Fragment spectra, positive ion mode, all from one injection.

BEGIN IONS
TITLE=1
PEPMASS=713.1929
153.0178 100 C7H5O4+
223.0964 38 C12H15O4+
399.1282 21 C18H23O10+
297.0601 20 C13H13O8+
181.0489 16 C9H9O4+
171.0285 14 C7H7O5+
315.0703 13 C13H15O9+
154.0215 7
353.1217 6 C17H21O8+
224.0996 5
381.1179 5 C18H21O9+
400.1331 5
235.0959 5 C13H15O4+
127.0384 5 C6H7O3+
363.1064 4
298.0630 4
145.0496 3
335.1125 3
316.0724 2
293.1009 2
97.0287 2
END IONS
Ion formula probably C31H37O19+. Eluted at 242 s.

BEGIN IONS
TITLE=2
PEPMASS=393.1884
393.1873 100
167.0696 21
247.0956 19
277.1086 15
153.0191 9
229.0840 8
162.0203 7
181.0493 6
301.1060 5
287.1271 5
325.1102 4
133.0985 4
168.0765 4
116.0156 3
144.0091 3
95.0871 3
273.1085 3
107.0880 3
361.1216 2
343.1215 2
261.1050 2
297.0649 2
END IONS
Ion formula probably C19H30NaO7+. This ion alone may not settle the call. Eluted at 243 s.

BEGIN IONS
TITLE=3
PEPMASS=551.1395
153.0178 100 C7H5O4+
181.0486 24 C9H9O4+
223.0963 11 C12H15O4+
154.0217 9
182.0545 3
381.1229 2
END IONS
Ion formula probably C25H27O14+. Eluted at 249 s.

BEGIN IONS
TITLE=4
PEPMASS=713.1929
153.0179 100 C7H5O4+
297.0598 18 C13H13O8+
223.0958 17 C12H15O4+
315.0705 17 C13H15O9+
171.0281 16 C7H7O5+
381.1177 12 C18H21O9+
154.0213 8
181.0491 7 C9H9O4+
127.0385 5 C6H7O3+
399.1300 5
298.0638 3
224.0996 3
382.1220 2
316.0725 2
END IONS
Ion formula probably C31H37O19+. Eluted at 250 s.

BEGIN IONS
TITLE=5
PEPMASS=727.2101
153.0182 100 C7H5O4+
181.0484 32 C9H9O4+
237.1109 28 C13H17O4+
413.1444 24 C19H25O10+
297.0598 18 C13H13O8+
171.0287 14 C7H7O5+
315.0725 11
154.0221 8
238.1127 6
249.1136 6
367.1366 5 C18H23O8+
414.1481 5
395.1278 4 C26H19O4+
145.0458 4
182.0510 3
377.1260 3
127.0389 3
97.0286 2
298.0624 2
163.0758 2
316.0667 2
END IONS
Ion formula probably C32H39O19+. Eluted at 256 s.

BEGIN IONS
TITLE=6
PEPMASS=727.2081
153.0178 100 C7H5O4+
315.0703 20 C13H15O9+
297.0598 19 C13H13O8+
181.0488 17 C9H9O4+
171.0283 15 C7H7O5+
395.1331 15 C19H23O9+
237.1116 14 C13H17O4+
154.0215 8
413.1439 6 C19H25O10+
127.0384 4 C6H7O3+
396.1370 3
316.0735 3
298.0638 3
238.1141 2
END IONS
Ion formula probably C32H39O19+. Eluted at 262 s.

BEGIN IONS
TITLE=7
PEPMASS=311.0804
156.0767 100 C6H10N3O2+
156.0117 34 C6H6NO2S+
108.0451 33 C6H6NO+
92.0499 18 C6H6N+
311.0811 17 C12H15N4O4S+ precursor
245.1031 10 C12H13N4O2+
154.0606 8 C6H8N3O2+
155.0686 8
173.0583 7
218.0227 6 C6H8N3O4S+
153.0175 6 C7H5O4+
230.0806 4
127.0490 4 C5H7N2O2+
141.0527 4
157.0788 4
93.0549 4
110.0607 4
120.0562 3
109.0481 3
125.0582 2
246.1058 2
END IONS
Likely Sulfadimethoxine, COc1cc(NS(=O)(=O)c2ccc(N)cc2)nc(OC)n1 (C12H14N4O4S, [M+H]+). Class: Benzene and substituted derivatives. Eluted at 263 s.
Structure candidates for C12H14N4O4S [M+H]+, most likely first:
- Sulfadimethoxine, COc1cc(NS(=O)(=O)c2ccc(N)cc2)nc(OC)n1: 0.79
- sulphamoprine, COc1cc(OC)nc(NS(=O)(=O)c2ccc(N)cc2)n1: 0.09
- Sulfadoxine, COc1ncnc(NS(=O)(=O)c2ccc(N)cc2)c1OC: 0.05
- something else: 0.07

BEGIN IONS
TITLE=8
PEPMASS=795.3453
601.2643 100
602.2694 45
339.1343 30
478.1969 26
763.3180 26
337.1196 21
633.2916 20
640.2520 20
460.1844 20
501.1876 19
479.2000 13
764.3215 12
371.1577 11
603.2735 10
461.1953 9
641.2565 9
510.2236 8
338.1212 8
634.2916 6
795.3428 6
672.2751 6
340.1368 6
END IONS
Mass differences fit CH4O to 763.3180, C6H10O5 to 633.2916. Eluted at 271 s.

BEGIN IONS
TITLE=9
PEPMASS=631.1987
303.0503 100 C15H11O7+
121.1012 30 C9H13+
304.0521 17
93.0712 12
510.2204 11
167.1076 11
149.0956 9 C10H13O+
293.1382 8 C16H21O5+
181.0474 6
167.0691 5 C9H11O3+
153.0180 5 C7H5O4+
311.1469 5 C16H23O6+
122.1053 4
369.1472 4 C25H21O3+
329.1571 3
107.0844 3
111.0814 3
193.0897 3
511.2310 3
105.0697 2
294.1385 2
305.0573 2
END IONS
[M+H]+ of C31H34O14; a weak lead is Cypellogin A, CC(C)(O)C1CC=C(C(=O)OCC2OC(Oc3c(-c4ccc(O)c(O)c4)oc4cc(O)cc(O)c4c3=O)C(O)C(O)C2O)CC1 or something close to it. Class: Flavonoids. Eluted at 280 s.

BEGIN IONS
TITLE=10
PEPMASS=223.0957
181.0486 100 C9H9O4+
179.0324 68
153.0546 18 C8H9O3+
105.0710 14
107.0870 13
182.0533 12
119.0833 11
133.1020 8
135.1163 8 C10H15+
203.1785 7
197.0447 6
91.0536 6 C7H7+
151.0375 6
135.0442 6 C8H7O2+
147.1149 6
95.0849 5 C7H11+
105.0443 5
END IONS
Ion formula probably C12H15O4+. This spectrum alone may not be enough to confirm it. Eluted at 283 s.

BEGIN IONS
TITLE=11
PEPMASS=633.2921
510.2238 100 C27H32N3O7+
339.1335 95 C19H19N2O4+
371.1596 83 C20H23N2O5+
369.1445 65 C20H21N2O5+
337.1172 58 C19H17N2O4+
601.2667 54 C33H37N4O7+
303.0501 47
338.1243 38 C16H20NO7+
511.2254 37
478.1971 33 C26H28N3O6+
460.1877 33
370.1500 29
340.1360 22
602.2692 22
372.1613 20
461.1922 16
633.2922 14 C34H41N4O8+ precursor
479.2019 13
297.1224 12 C17H17N2O3+
121.1009 11 C9H13+
480.2112 9 C26H30N3O6+
204.0643 8
END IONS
[M+H]+ of C34H40N4O8; best candidate, uncertain: C=CC1=C(C)C(Cc2[nH]c(C3c4[nH]c(CC5NC(=O)C(C)=C5CCO)c(C)c4C(=O)C3C(=O)OC)c(CCC(=O)O)c2C)NC1=O. Class: Tetrapyrroles and derivatives. Eluted at 286 s.
Structure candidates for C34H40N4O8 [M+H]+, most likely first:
- C=CC1=C(C)C(Cc2[nH]c(C3c4[nH]c(CC5NC(=O)C(C)=C5CCO)c(C)c4C(=O)C3C(=O)OC)c(CCC(=O)O)c2C)NC1=O: 0.63
- something else: 0.37

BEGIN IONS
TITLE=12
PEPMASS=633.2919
339.1341 100 C19H19N2O4+
601.2668 61 C33H37N4O7+
337.1182 59 C19H17N2O4+
338.1241 47 C16H20NO7+
371.1612 40 C20H23N2O5+
478.1961 36 C26H28N3O6+
460.1835 33 C23H28N2O8+•
510.2244 26
369.1455 24 C20H21N2O5+
602.2693 24
303.0521 22
340.1367 22
479.1992 20
370.1488 17 C17H24NO8+
297.1251 15 C20H15N3+•
461.1963 15 C28H29O6+
511.2277 13
153.0188 12 C7H5O4+
480.2053 9
313.1180 9 C17H17N2O4+
287.1377 8 C16H19N2O3+
442.1741 8 C26H24N3O4+
END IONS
[M+H]+ of C34H40N4O8; best candidate, uncertain: C=CC1=C(C)C(Cc2[nH]c(C3c4[nH]c(CC5NC(=O)C(C)=C5CCO)c(C)c4C(=O)C3C(=O)OC)c(CCC(=O)O)c2C)NC1=O. Class: Tetrapyrroles and derivatives. Eluted at 288 s.
Structure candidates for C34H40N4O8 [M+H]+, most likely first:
- C=CC1=C(C)C(Cc2[nH]c(C3c4[nH]c(CC5NC(=O)C(C)=C5CCO)c(C)c4C(=O)C3C(=O)OC)c(CCC(=O)O)c2C)NC1=O: 0.65
- something else: 0.35

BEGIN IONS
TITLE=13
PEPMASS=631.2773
599.2495 100 C33H35N4O7+
458.1704 95 C26H24N3O5+
459.1790 89 C28H27O6+
460.1834 47 C23H28N2O8+•
600.2543 43
345.1440 37 C18H21N2O5+
287.1379 35 C16H19N2O3+
204.0651 34 C11H10NO3+
631.2731 23 C34H39N4O8+ precursor
418.1733 21 C21H26N2O7+•
490.1949 21 C27H28N3O6+
140.0700 20 C7H10NO2+
400.1659 20 C24H22N3O3+
491.2006 19
313.1151 16
417.1697 14 C26H25O5+
394.1131 13 C16H18N4O8+•
601.2562 11
206.0797 11 C9H10N4O2+•
390.1794 10 C23H24N3O3+
399.1563 10
557.2356 9
END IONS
[M+H]+ of C34H38N4O8; best candidate, uncertain: C=CC1=C(C)C(=Cc2[nH]c(C3c4[nH]c(CC5NC(=O)C(C)=C5CCO)c(C)c4C(=O)C3C(=O)OC)c(CCC(=O)O)c2C)NC1=O. Class: Tetrapyrroles and derivatives. Eluted at 301 s.
Structure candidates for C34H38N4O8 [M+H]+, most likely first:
- C=CC1=C(C)C(=Cc2[nH]c(C3c4[nH]c(CC5NC(=O)C(C)=C5CCO)c(C)c4C(=O)C3C(=O)OC)c(CCC(=O)O)c2C)NC1=O: 0.65
- C=CC1=C(C)C(c2[nH]c(C3c4[nH]c(Cc5[nH]c(C=O)c(C)c5CCO)c(C)c4C(=O)C3C(=O)OC)c(CCC(=O)O)c2C)NC1=O: 0.04
- something else: 0.31

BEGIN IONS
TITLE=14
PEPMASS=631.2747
478.1964 100 C26H28N3O6+
479.2027 60 C26H29N3O6+•
601.2647 55 C33H37N4O7+
510.2206 33 C27H32N3O7+
480.2145 24
394.1169 23 C24H16N3O3+
511.2337 21
438.2018 18 C24H28N3O5+
339.1353 14 C22H17N3O+•
602.2699 14
450.2012 11 C25H28N3O5+
313.1169 10 C17H17N2O4+
437.1902 10
460.1793 10
204.0673 9
340.1343 8 C23H18NO2+
599.2509 8 C33H35N4O7+
271.1496 8 C9H23N2O7+
465.1814 8 C29H25N2O4+
285.1205 8
462.2036 8
372.1684 8 C23H22N3O2+
END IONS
[M+H]+ of C34H38N4O8; best candidate, uncertain: C=CC1=C(C)C(=Cc2[nH]c(C3c4[nH]c(CC5NC(=O)C(C)=C5CCO)c(C)c4C(=O)C3C(=O)OC)c(CCC(=O)O)c2C)NC1=O. A better scan would help confirm this. Eluted at 304 s.
Structure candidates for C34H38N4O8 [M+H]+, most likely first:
- C=CC1=C(C)C(=Cc2[nH]c(C3c4[nH]c(CC5NC(=O)C(C)=C5CCO)c(C)c4C(=O)C3C(=O)OC)c(CCC(=O)O)c2C)NC1=O: 0.58
- C=CC1=C(C)C(c2[nH]c(C3c4[nH]c(Cc5[nH]c(C=O)c(C)c5CCO)c(C)c4C(=O)C3C(=O)OC)c(CCC(=O)O)c2C)NC1=O: 0.03
- something else: 0.39

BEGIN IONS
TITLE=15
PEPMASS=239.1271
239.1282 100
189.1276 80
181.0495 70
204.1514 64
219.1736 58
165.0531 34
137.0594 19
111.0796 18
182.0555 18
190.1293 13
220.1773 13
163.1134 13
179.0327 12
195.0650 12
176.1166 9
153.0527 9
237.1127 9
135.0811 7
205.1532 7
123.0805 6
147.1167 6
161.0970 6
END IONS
Ion formula probably C13H19O4+. A better scan would help confirm this. Eluted at 311 s.

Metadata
Source given for the study: food metagenome
Mass spectrometer: maXis
Study design: Global FoodOmics survey of fruit and vegetable metabolomes from many different foods, extracted with ethanol and profiled by untargeted LC-MS/MS. Each food item is a separate sample, with blanks and a standard mix as controls.
Material: Red Guava
Treatment: raw
Method: dilution 1x
Extract: ethanol
Dataset: GFOP - Food - Plate16 fruit/veg
Tags: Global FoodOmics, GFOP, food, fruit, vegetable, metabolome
